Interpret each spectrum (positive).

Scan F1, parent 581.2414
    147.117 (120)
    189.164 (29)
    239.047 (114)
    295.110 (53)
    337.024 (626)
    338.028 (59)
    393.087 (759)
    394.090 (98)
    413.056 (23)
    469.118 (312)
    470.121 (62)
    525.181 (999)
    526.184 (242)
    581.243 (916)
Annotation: Losses from the precursor: C4H8 to 525.181. By mass alone: 147.117 C11H15+. Eluted at 7.9 min.

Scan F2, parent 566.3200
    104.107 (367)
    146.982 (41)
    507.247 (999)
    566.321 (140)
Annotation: Probably LPC 20:4, C28H50NO7P, as [M+Na]+. (p = 0.89). Eluted at 6.7 min.
Annotated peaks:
104.107 C5H14NO+
146.982 C2H5NaO4P+
507.247 C25H41NaO7P+ (loss of C3H9N)
566.321 C28H50NNaO7P+ (precursor)

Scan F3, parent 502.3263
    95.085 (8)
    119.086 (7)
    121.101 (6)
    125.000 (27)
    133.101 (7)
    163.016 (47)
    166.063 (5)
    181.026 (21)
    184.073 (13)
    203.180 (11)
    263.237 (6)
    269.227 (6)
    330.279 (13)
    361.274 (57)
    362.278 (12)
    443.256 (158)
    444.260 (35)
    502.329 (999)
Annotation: Best ion formula, uncertain: C26H49NO6P+. (p = 0.88). Eluted at 6.9 min.
Annotated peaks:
95.085 C7H11+
119.086 C9H11+
125.000 C2H6O4P+
133.101 C10H13+
163.016 C5H8O4P+
181.026 C5H10O5P+
184.073 C5H15NO4P+
203.180 C15H23+
330.279 C22H36NO+
361.274 C23H37O3+
443.256 C23H40O6P+ (loss of C3H9N)
502.329 C26H49NO6P+ (precursor)

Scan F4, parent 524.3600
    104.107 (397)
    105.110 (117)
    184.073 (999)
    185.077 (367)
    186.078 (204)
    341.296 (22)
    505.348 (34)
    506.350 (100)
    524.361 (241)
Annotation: Best ion formula, uncertain: C26H53NO7P+. Likely class: Glycerophospholipids. The selected precursor is its M+2 isotope peak. (p = 0.87). Eluted at 7.7 min.

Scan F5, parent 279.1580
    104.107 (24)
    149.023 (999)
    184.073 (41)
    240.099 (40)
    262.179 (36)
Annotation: [M+H]+ of C16H22O4; a weak lead is Dibutyl phthalate, CCCCOC(=O)c1ccccc1C(=O)OCCCC or something close to it. Likely class: Benzene and substituted derivatives. (p = 0.51). Eluted at 6.9 min.
Chance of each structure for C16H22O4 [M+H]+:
Dibutyl phthalate, CCCCOC(=O)c1ccccc1C(=O)OCCCC 51%
Diisobutyl phthalate, CC(C)COC(=O)c1ccccc1C(=O)OCC(C)C 7%
MEHP, CCCCC(CC)COC(=O)c1ccccc1C(=O)O 5%
something else 37%
Annotated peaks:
149.023 C8H5O3+

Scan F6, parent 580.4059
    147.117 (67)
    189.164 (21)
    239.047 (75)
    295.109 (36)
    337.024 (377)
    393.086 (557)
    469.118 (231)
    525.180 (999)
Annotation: Best ion formula, uncertain: C28H59N3O7P+. A better scan would help confirm this. Much of the strong signal is not assigned to this ion. Eluted at 7.8 min.

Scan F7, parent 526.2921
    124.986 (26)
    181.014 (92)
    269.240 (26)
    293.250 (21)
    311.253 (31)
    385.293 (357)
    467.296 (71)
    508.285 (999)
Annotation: Best ion formula, uncertain: C30H36N7O2+. A better scan would help confirm this. Eluted at 6.8 min.

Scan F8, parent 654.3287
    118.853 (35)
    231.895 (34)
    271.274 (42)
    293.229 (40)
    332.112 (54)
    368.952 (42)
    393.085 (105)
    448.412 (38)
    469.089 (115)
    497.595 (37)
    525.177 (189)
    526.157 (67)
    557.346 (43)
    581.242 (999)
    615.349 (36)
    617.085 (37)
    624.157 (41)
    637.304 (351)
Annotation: [M+NH4]+ of C33H50O8P2; best candidate, uncertain: CC(C)(C)c1ccc(OP2(=O)OCC3(CO2)COP(=O)(Oc2ccc(C(C)(C)C)cc2C(C)(C)C)OC3)c(C(C)(C)C)c1. A better scan would help confirm this. (p = 0.60). Eluted at 8.0 min.
Chance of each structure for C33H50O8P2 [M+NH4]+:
CC(C)(C)c1ccc(OP2(=O)OCC3(CO2)COP(=O)(Oc2ccc(C(C)(C)C)cc2C(C)(C)C)OC3)c(C(C)(C)C)c1 60%
something else 40%
Annotated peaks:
393.085 C15H23O8P2+
581.242 C29H43O8P2+ (loss of C4H11N)
637.304 C33H51O8P2+ (loss of NH3)

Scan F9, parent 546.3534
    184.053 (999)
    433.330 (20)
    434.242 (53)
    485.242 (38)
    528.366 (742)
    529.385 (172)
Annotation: Tentatively the lipid LPC 20:3 (C28H52NO7P, [M+H]+). (p = 0.58). Eluted at 7.0 min.

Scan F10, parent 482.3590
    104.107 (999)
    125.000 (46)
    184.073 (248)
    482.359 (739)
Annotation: Probably LPC O-16:0, C24H52NO6P, as [M+H]+. (p = 0.84). Eluted at 8.2 min.
Annotated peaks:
104.107 C5H14NO+
125.000 C2H6O4P+
184.073 C5H15NO4P+
482.359 C24H53NO6P+ (precursor)

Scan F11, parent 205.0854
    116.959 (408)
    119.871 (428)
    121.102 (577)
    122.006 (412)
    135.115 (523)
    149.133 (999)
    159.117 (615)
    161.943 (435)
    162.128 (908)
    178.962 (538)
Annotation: Best ion formula, uncertain: C12H13O3+. A better scan would help confirm this. Eluted at 7.1 min.

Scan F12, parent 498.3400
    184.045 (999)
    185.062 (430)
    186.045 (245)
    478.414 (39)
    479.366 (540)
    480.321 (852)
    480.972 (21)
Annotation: Best ion formula, uncertain: C27H48NO7+. A better scan would help confirm this. Much of the strong signal is not assigned to this ion. Eluted at 7.3 min.

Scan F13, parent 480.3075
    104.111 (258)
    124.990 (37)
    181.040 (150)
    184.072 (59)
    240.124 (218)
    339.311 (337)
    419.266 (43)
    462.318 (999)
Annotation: Composition C23H47NO7P+; not identified further. A better scan would help confirm this. Much of the strong signal is not assigned to this ion. Eluted at 8.0 min.

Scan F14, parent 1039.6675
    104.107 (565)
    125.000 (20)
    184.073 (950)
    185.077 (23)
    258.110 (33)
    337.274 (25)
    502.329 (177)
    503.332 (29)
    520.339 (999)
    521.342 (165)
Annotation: Best ion formula, uncertain: C52H101N2O14P2+. Likely class: Glycerophospholipids. (p = 0.84). Eluted at 6.8 min.
Annotated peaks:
104.107 C5H14NO+
184.073 C5H15NO4P+

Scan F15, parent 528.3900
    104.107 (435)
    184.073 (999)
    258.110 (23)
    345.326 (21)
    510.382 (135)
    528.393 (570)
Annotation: Losses from the precursor: H2O to 510.382. By mass alone: 104.107 C5H14NO+. Commonly read as 104.107 (choline), though other structures fit. Eluted at 7.7 min.

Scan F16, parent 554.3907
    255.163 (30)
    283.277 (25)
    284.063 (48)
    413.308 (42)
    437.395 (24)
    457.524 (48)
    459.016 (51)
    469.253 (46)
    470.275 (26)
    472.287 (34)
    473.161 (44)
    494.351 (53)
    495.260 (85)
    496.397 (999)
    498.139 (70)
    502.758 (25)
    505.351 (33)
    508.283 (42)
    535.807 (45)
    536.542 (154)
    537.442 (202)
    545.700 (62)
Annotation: Best ion formula, uncertain: C26H57N3O7P+. A better scan would help confirm this. Eluted at 7.3 min.

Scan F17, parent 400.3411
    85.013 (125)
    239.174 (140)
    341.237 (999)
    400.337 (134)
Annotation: Composition C23H46NO4+; not identified further. A better scan would help confirm this. Much of the strong signal is not assigned to this ion. Eluted at 7.2 min.

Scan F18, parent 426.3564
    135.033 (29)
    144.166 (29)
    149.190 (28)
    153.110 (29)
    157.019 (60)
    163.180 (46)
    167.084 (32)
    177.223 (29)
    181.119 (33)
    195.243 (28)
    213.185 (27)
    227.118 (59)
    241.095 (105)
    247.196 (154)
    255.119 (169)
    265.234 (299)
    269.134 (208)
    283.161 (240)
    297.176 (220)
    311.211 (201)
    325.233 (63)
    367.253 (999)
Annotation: Best ion formula, uncertain: C25H48NO4+. A better scan would help confirm this. Much of the strong signal is not assigned to this ion. Eluted at 7.5 min.

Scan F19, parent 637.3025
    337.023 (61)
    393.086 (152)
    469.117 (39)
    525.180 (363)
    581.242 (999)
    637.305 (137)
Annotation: Best ion formula, uncertain: C33H51O8P2+. This ion alone may not settle the call. (p = 0.73). Eluted at 8.0 min.
Annotated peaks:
337.023 C11H15O8P2+
393.086 C15H23O8P2+
525.180 C25H35O8P2+
581.242 C29H43O8P2+ (loss of C4H8)
637.305 C33H51O8P2+ (precursor)

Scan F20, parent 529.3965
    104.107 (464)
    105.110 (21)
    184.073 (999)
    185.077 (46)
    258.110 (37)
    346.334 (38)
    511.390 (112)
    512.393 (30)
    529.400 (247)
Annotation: By mass alone: 104.107 C5H14NO+. Commonly read as 104.107 (choline), though other structures fit. Tentative formulas, best first: C25H58N2O7P+ 0.28. Eluted at 7.6 min.

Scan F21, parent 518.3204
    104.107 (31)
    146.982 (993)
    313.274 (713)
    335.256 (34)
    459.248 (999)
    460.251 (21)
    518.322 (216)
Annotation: Tentatively the lipid LPC 16:0 (C24H50NO7P, [M+Na]+). (p = 0.64). Eluted at 7.2 min.
Annotated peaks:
146.982 C2H5NaO4P+
313.274 C19H37O3+
459.248 C21H41NaO7P+ (loss of C3H9N)
518.322 C24H50NNaO7P+ (precursor)

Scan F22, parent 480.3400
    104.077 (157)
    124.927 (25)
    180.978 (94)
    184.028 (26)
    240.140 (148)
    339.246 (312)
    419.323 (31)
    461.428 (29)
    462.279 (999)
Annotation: Best ion formula, uncertain: C24H51NO6P+. A better scan would help confirm this. Much of the strong signal is not assigned to this ion. Eluted at 8.2 min.

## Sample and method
Mass spectrometer: LTQ Velos ETD
This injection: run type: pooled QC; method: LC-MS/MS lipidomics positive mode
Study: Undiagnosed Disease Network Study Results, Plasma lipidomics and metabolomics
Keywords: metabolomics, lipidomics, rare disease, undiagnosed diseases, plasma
